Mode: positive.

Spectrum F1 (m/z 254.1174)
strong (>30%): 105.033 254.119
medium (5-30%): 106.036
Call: Ion formula probably C16H16NO2+. This scan alone may not settle the call. Confidence 0.89. It comes off at 3.4 min.
Fragment ions: 254.119 C16H16NO2+ (precursor) | 105.033 C7H5O+ loss of C9H11NO

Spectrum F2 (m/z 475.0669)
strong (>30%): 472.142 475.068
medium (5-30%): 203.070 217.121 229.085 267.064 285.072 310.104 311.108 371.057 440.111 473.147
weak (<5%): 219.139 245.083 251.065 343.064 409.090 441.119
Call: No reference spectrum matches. No confident formula. It comes off at 3.4 min.

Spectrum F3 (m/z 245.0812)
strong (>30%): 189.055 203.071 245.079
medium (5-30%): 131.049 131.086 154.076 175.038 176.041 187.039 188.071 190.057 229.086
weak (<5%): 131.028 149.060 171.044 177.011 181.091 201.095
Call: Likely formula C14H12O4 ([M+H]+, ion C14H13O4+). Confidence 0.77. It comes off at 3.4 min.
Fragment ions: 245.079 C14H13O4+ (precursor) | 189.055 C11H9O3+ loss of C3H4O | 187.039 C11H7O3+ loss of C3H6O | 171.044 C11H7O2+ loss of C3H6O2 | 149.060 C9H9O2+ loss of C5H4O2 | 131.049 C9H7O+ loss of C5H6O3
Chance of each structure: 0.21 7-methoxy-8-[(E)-3-oxobut-1-enyl]chromen-2-one, COc1ccc2ccc(=O)oc2c1C=CC(C)=O as [M+H]+ | 0.07 Suberenone, COc1cc2oc(=O)ccc2cc1C=CC(C)=O as [M+H]+ | 0.04 Khellactone, CC1(C)Oc2ccc3ccc(=O)oc3c2C(O)C1O as [M+H-H2O]+ | 0.68 other

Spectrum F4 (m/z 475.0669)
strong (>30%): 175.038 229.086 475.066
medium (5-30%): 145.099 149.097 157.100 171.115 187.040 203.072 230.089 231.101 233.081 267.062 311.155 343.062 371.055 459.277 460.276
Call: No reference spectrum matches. No confident formula. Low-mass fragments fit 157.100 C12H13+. It comes off at 3.5 min.

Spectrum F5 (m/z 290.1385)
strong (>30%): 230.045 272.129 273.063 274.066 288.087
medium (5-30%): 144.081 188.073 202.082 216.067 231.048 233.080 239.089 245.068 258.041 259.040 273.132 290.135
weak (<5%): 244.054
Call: Ion formula C16H20NO4+; adduct and structure open. This scan alone may not settle the call. Much of the strong signal is not assigned to this ion. It comes off at 3.6 min.

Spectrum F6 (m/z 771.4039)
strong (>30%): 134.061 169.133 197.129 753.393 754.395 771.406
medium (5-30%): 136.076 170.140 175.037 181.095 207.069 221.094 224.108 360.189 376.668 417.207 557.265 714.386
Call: Ion formula probably C37H55N8O10+. Confidence 0.59. It comes off at 3.6 min.
Fragment ions: 771.406 C37H55N8O10+ (precursor) | 753.393 C37H53N8O9+ loss of H2O | 557.265 C22H37N8O9+ | 221.094 C14H11N3+• | 197.129 C10H17N2O2+ | 175.037 C8H5N3O2+• | 170.140 C7H16N5+ | 169.133 C9H17N2O+ | 136.076 C8H10NO+

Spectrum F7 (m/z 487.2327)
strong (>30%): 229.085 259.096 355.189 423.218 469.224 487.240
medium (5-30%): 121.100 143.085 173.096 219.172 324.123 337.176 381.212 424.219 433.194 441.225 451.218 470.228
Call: Ion formula probably C27H35O8+. It comes off at 3.7 min.

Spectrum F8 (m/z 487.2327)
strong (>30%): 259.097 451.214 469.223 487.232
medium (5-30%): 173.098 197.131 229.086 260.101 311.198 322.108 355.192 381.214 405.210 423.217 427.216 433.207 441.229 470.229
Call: Ion formula probably C28H31N4O4+. Confidence 0.57. It comes off at 3.7 min.
Fragment ions: 487.232 C28H31N4O4+ (precursor) | 470.229 C28H30N4O3+• | 469.223 C28H29N4O3+ loss of H2O | 451.214 C28H27N4O2+ loss of 2 H2O | 441.229 C27H29N4O2+ loss of CH2O2 | 423.217 C27H27N4O+ loss of CH2O2 + H2O | 355.192 C23H23N4+ loss of C5H8O4 | 322.108 C22H14N2O+• | 311.198 C19H25N3O+• | 229.086 C14H13O3+

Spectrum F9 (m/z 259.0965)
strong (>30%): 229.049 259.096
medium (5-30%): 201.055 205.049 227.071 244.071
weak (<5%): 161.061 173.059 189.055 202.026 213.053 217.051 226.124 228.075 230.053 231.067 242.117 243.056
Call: Likely formula C15H14O4 ([M+H]+, ion C15H15O4+). Class: Coumarins and derivatives. Confidence 0.89. It comes off at 3.7 min.
Fragment ions: 259.096 C15H15O4+ (precursor) | 244.071 C14H12O4+• | 229.049 C13H9O4+ loss of C2H6 | 227.071 C14H11O3+ loss of CH4O | 213.053 C13H9O3+ loss of C2H6O | 205.049 C11H9O4+ loss of C4H6 | 201.055 C12H9O3+ loss of C3H6O | 173.059 C11H9O2+ loss of C4H6O2
Chance of each structure for C15H14O4 [M+H]+: 0.24 Xanthoxyletin, COc1c2c(cc3oc(=O)ccc13)OC(C)(C)C=C2 | 0.07 5-Methoxyseselin, COc1cc2c(c3oc(=O)ccc13)C=CC(C)(C)O2 | 0.69 other

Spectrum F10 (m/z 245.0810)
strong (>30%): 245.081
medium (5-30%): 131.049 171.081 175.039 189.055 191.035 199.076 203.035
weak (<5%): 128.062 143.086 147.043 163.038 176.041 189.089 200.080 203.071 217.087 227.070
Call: Ion formula C14H13O4+; adduct and structure open. This scan alone may not settle the call. It comes off at 3.8 min.

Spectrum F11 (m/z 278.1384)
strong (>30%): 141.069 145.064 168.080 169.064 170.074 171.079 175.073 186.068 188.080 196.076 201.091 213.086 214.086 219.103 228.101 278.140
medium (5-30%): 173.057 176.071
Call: Ion formula C15H20NO4+; adduct and structure open. Class: Coumarins and derivatives. This scan alone may not settle the call. Confidence 0.98. It comes off at 3.8 min.
Fragment ions: 278.140 C15H20NO4+ (precursor) | 228.101 C14H14NO2+ loss of CH6O2 | 214.086 C13H12NO2+ loss of C2H8O2 | 201.091 C13H13O2+ loss of C2H7NO2 | 186.068 C12H10O2+• | 176.071 C10H10NO2+ loss of C5H10O2 | 171.079 C12H11O+ loss of C3H9NO3 | 169.064 C12H9O+ loss of C3H11NO3 | 168.080 C12H10N+ loss of C3H10O4 | 145.064 C10H9O+ loss of C5H11NO3 | 141.069 C11H9+ loss of C4H11NO4

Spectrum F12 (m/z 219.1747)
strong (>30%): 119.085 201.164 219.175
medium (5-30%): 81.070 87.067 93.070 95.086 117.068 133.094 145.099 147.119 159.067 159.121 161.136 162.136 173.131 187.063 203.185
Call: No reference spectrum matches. Candidate ion formulas, none certain: C15H23O+ (38% of fragment height). Assuming C15H23O+: fragment formulas: 201.164 C15H21+, 119.085 C9H11+, 95.086 C7H11+, 93.070 C7H9+, 81.070 C6H9+. Precursor loses H2O to 201.164. It comes off at 3.9 min.

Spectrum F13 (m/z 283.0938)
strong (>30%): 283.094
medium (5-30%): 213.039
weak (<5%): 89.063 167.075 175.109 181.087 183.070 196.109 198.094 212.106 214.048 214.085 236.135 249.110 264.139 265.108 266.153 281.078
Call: Ion formula C15H16NaO4+; adduct and structure open. Another ion of the same compound would help confirm this. It comes off at 3.9 min.

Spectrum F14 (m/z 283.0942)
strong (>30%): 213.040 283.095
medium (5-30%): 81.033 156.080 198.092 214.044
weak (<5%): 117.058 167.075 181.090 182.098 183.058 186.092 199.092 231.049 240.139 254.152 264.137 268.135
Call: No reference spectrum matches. No confident formula. Low-mass fragments fit 81.033 C5H5O+. It comes off at 3.9 min.

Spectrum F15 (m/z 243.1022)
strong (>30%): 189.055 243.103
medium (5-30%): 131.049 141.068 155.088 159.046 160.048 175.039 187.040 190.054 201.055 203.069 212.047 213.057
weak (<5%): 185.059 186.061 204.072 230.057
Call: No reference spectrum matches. Candidate ion formulas, none certain: C15H15O3+ (35% of fragment height). Precursor loses C3H6 to 201.055, C4H8 to 187.040, C5H8 to 175.039. It comes off at 3.9 min.

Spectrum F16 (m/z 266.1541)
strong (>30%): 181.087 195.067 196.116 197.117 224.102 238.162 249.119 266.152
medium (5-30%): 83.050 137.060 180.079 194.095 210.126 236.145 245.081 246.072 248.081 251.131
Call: Likely formula C18H19NO ([M+H]+, ion C18H20NO+). It comes off at 4.0 min.

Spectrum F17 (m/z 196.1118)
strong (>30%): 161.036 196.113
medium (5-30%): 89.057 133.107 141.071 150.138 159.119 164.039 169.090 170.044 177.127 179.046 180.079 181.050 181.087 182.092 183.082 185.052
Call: Ion formula C14H14N+; adduct and structure open. This scan alone may not settle the call. It comes off at 4.0 min.

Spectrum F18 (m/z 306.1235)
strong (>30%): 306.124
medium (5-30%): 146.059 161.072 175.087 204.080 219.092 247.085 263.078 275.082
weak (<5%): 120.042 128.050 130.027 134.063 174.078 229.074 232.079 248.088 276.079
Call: Ion formula probably C18H16N3O2+. Confidence 0.66. It comes off at 4.0 min.
Fragment ions: 306.124 C18H16N3O2+ (precursor) | 275.082 C17H11N2O2+ loss of CH5N | 247.085 C16H11N2O+ loss of C2H5NO | 219.092 C15H11N2+ loss of C3H5NO2 | 204.080 C15H10N+ loss of C3H6N2O2 | 174.078 C10H10N2O+• | 146.059 C9H8NO+ loss of C9H8N2O

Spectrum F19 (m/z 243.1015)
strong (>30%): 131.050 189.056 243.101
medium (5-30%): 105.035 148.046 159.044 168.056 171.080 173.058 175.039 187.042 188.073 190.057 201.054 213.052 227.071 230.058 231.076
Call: Likely formula C15H14O3 ([M+H]+, ion C15H15O3+). It comes off at 4.0 min.

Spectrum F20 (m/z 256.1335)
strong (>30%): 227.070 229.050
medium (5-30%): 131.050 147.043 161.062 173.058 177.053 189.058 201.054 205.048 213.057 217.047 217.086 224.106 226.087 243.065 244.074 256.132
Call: Reads as calcium adduct ion (CaC10H22N3O2+). Confidence 0.67. It comes off at 4.1 min.

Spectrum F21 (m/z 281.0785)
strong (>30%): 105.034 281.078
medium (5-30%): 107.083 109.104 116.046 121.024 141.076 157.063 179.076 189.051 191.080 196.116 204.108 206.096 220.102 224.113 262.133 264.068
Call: Ion formula probably C15H14NaO4+. It comes off at 4.1 min.

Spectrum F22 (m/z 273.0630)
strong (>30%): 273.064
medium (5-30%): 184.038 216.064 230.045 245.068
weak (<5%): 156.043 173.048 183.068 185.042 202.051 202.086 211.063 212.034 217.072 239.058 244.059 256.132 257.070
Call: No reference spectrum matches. No confident formula. Precursor loses CO to 245.068. It comes off at 4.2 min.

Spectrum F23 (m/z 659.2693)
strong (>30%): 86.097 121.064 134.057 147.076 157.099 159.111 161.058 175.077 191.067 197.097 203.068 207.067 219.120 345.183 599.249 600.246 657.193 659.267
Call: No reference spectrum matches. No confident formula. Precursor loses C2H4O2 to 599.249. Low-mass fragments fit 147.076 C5H11N2O3+, 86.097 C5H12N+. Often a marker: 86.097 (leucine or isoleucine immonium); isomers are possible. It comes off at 4.3 min.

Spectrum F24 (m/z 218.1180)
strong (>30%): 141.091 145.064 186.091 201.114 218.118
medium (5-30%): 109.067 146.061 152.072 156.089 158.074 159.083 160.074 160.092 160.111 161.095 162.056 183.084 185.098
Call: Ion formula probably C13H16NO2+. It comes off at 4.4 min.

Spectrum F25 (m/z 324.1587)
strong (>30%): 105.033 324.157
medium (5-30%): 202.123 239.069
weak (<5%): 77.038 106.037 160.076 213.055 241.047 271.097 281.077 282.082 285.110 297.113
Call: Ion formula probably C20H22NO3+. This scan alone may not settle the call. Confidence 0.87. It comes off at 4.5 min.
Fragment ions: 324.157 C20H22NO3+ (precursor) | 239.069 C15H11O3+ loss of C5H11N | 202.123 C13H16NO+ loss of C7H6O2 | 105.033 C7H5O+

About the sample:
Sample origin: Citrus sinensis
Mass spectrometer: maXis 4G
Preparation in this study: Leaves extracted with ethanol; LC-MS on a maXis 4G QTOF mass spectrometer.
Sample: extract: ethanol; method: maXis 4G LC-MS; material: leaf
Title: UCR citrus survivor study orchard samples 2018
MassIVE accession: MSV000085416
